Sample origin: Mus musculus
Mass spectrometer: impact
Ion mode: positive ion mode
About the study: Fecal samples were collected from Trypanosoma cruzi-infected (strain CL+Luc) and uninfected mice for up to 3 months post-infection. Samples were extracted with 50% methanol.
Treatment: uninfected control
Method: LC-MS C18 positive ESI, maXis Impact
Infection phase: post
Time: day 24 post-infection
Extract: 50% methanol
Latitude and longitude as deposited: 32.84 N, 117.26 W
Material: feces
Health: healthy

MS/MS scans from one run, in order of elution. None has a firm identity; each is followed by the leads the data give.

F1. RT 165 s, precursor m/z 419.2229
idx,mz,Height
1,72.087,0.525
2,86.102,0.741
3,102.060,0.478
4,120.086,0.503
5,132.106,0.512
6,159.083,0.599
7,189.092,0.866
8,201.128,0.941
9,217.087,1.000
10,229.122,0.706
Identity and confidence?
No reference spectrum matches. No formula scored well.

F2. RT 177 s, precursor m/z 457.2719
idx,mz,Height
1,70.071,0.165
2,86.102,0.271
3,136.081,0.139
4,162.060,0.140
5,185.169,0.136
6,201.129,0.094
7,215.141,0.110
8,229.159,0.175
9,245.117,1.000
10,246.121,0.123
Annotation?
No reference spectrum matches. No formula scored well.

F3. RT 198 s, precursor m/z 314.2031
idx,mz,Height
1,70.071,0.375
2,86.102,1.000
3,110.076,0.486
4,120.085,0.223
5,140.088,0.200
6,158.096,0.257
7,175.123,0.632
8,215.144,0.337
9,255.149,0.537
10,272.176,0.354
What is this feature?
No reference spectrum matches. No formula scored well.
